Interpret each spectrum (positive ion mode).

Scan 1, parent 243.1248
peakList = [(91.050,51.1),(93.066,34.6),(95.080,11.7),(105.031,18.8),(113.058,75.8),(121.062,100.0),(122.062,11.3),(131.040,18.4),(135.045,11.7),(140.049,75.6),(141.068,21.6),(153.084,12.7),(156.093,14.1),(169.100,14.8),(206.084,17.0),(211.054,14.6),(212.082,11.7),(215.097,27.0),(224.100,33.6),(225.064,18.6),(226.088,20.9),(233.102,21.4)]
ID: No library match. Formula candidates: C13H15N4O+ (42% of fragment height). Precursor loses CH5N to 212.082. Eluted at 3.3 min.

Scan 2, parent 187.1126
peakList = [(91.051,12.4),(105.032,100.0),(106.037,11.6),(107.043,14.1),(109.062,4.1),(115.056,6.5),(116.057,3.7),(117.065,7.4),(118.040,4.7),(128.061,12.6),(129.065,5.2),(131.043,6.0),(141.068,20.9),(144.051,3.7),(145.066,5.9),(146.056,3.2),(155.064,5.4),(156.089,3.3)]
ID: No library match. Formula candidates: C13H15O+ (46% of fragment height). Precursor loses C2H6O to 141.068. Eluted at 3.4 min.

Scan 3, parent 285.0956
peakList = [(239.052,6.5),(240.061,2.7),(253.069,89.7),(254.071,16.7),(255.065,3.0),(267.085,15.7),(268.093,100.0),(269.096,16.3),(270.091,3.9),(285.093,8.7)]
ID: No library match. Formula candidates: C11H18NaO7+ (72% of fragment height); C17H17O2S+ (70% of fragment height). Precursor loses H2O to 267.085, CH4O to 253.069. Eluted at 3.6 min.

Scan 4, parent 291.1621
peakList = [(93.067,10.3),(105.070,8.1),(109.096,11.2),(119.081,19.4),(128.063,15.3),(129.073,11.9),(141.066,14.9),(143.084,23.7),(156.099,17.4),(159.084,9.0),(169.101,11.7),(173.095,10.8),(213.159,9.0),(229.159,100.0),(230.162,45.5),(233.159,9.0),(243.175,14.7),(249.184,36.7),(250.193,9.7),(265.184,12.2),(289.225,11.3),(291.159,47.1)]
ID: Best ion formula, uncertain: C17H23O4+. Eluted at 4.0 min.

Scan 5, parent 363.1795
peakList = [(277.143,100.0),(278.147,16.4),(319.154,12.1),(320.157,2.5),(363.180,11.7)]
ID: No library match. No formula scored well. Eluted at 4.1 min.

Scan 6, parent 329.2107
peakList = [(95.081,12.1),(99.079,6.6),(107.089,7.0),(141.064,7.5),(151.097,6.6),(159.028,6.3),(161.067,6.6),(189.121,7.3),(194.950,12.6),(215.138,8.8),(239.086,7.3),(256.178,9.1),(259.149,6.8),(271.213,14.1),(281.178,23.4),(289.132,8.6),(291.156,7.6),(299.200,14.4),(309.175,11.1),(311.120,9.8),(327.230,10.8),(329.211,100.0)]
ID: Best ion formula, uncertain: C19H30NaO3+. This ion alone may not settle the call. Eluted at 4.1 min.

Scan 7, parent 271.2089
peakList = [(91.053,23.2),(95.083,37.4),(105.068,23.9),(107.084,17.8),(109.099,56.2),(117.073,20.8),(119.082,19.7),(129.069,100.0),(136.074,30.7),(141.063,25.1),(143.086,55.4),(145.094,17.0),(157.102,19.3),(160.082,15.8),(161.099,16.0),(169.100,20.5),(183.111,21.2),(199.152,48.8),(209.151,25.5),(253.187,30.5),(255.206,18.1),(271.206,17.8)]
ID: Best ion formula, uncertain: C19H27O+. Some main peaks are unassigned, so the spectrum may be mixed. Eluted at 4.2 min.

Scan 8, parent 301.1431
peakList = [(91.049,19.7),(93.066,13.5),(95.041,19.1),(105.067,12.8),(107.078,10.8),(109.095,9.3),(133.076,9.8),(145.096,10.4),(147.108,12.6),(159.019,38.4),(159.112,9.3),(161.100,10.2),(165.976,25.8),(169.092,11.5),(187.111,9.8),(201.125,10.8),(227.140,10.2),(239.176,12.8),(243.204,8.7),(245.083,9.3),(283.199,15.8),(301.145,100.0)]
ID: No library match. No formula scored well. Precursor loses C2H2O3 to 227.140. Low-mass fragments fit 145.096 C6H13N2O2+. Eluted at 4.5 min.

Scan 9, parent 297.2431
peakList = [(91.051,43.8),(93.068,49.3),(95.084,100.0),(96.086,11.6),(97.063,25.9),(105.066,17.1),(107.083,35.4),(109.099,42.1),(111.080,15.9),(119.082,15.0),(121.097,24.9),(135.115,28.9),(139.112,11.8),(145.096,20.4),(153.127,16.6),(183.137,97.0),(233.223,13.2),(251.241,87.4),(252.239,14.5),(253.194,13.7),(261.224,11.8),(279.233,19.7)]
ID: Best ion formula, uncertain: C18H33O3+. Eluted at 4.6 min.

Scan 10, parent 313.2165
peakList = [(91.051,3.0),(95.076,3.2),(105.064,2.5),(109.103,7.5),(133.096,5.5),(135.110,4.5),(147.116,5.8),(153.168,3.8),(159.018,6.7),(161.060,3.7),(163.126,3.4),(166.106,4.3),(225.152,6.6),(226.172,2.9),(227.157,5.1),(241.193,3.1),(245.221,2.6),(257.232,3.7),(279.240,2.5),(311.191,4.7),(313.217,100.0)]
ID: Composition C19H30NaO2+; not identified further. This ion alone may not settle the call. Eluted at 4.7 min.

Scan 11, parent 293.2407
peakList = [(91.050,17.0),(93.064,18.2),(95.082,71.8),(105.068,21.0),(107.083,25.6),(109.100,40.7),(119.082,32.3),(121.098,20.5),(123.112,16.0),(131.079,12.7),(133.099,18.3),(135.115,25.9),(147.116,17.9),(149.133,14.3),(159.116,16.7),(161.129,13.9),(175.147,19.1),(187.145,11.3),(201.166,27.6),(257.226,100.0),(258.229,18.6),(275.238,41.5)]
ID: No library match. No formula scored well. Eluted at 4.8 min.

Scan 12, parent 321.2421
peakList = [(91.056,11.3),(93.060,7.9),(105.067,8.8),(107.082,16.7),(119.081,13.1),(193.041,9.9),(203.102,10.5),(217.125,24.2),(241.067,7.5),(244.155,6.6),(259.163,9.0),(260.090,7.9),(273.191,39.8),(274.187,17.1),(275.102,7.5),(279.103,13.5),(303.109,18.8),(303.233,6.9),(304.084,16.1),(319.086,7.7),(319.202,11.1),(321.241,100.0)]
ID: Best ion formula, uncertain: C18H34NaO3+. This ion alone may not settle the call. Some main peaks are unassigned, so the spectrum may be mixed. Eluted at 4.8 min.

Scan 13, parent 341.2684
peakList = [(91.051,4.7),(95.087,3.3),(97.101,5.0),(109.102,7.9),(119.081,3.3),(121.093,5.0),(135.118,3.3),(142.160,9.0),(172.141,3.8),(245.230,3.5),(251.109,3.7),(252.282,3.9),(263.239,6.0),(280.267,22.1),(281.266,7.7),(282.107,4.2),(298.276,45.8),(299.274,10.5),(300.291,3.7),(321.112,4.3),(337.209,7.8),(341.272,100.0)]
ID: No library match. No formula scored well. Low-mass fragments fit 142.160 C9H20N+, 135.118 C10H15+, 109.102 C8H13+, 97.101 C7H13+, 95.087 C7H11+. Eluted at 4.9 min.

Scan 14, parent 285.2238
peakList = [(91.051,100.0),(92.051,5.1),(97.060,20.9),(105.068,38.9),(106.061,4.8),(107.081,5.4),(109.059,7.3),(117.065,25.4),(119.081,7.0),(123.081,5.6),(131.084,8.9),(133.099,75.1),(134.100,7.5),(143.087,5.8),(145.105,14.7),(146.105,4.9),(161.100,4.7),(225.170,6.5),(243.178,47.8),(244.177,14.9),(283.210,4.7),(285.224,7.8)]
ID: Best ion formula, uncertain: C20H29O+. Some main peaks are unassigned, so the spectrum may be mixed. Eluted at 5.1 min.

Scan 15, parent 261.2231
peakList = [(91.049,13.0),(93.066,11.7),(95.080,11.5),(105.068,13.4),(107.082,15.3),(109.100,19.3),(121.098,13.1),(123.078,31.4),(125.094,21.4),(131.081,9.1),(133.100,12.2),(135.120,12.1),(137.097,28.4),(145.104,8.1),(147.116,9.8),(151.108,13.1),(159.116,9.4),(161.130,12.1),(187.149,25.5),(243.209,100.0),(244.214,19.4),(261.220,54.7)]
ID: Composition C18H29O+; not identified further. Eluted at 5.3 min.

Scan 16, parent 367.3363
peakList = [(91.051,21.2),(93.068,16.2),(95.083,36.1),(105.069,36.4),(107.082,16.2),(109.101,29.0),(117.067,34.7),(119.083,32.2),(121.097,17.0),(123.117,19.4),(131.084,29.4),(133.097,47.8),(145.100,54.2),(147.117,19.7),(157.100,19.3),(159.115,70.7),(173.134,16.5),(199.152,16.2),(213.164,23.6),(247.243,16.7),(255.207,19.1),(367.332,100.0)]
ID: Best ion formula, uncertain: C27H43+. Eluted at 5.9 min.

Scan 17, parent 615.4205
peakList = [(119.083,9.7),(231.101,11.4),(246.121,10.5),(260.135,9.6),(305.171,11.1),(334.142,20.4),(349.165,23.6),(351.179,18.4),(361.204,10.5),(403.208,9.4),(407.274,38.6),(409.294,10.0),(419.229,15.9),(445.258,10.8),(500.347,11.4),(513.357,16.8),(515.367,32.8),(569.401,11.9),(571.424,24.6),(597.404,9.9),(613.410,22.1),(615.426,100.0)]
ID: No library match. No formula scored well. Precursor loses H2O to 597.404, CO2 to 571.424. Eluted at 6.1 min.

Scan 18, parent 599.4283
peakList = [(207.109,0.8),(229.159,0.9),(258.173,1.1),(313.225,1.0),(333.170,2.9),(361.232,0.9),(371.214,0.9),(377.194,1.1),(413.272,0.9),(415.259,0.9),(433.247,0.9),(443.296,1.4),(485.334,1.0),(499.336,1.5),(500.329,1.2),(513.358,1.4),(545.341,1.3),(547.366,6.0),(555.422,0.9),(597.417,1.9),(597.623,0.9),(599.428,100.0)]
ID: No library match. No formula scored well. Eluted at 6.2 min.

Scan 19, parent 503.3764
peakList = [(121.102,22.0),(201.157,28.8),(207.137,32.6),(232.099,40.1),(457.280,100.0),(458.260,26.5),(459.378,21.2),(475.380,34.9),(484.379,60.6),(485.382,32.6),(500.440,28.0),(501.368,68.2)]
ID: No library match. No formula scored well. Precursor loses CO to 475.380. Low-mass fragments fit 121.102 C9H13+. Eluted at 6.5 min.

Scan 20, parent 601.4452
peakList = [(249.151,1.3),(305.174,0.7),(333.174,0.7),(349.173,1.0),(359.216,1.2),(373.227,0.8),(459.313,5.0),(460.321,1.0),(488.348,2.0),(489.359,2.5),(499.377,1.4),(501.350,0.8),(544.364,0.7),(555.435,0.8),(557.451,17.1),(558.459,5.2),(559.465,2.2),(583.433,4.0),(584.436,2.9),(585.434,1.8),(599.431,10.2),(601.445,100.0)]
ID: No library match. No formula scored well. Precursor loses H2O to 583.433, CO2 to 557.451. Eluted at 6.6 min.

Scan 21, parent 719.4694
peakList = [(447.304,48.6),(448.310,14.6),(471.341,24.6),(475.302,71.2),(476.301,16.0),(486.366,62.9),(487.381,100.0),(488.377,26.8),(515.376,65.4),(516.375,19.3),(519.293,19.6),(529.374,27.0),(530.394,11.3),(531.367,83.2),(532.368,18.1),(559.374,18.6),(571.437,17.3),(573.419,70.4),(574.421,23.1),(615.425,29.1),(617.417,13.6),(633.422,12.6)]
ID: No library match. Formula candidates: C41H68O8P+ (100% of fragment height). Eluted at 6.6 min.

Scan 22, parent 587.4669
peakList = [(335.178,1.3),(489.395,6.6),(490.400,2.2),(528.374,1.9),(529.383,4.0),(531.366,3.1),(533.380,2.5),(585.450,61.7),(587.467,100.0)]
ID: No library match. Formula candidates: C32H63N2O7+ (76% of fragment height). Eluted at 6.9 min.

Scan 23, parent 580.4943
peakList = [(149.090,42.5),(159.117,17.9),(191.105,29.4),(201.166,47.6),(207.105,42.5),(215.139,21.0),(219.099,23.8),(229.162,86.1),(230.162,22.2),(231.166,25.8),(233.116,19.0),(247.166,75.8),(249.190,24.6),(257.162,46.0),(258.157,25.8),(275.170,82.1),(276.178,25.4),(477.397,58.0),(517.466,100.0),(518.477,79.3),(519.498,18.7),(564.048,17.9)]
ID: Composition C35H66NO5+; not identified further. This scan alone may not settle the call. Eluted at 6.9 min.

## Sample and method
Mass spectrometer: microTOF LC
Preparation in this study: Culture extracts diluted 1:10 and analysed by microTOF LC-MS; media controls diluted 1:10 or 1:100.
Medium: minimal medium (MM)
Run type: medium control
Study: Streptomyces species QL37 standards
Tags: standards, pure compounds
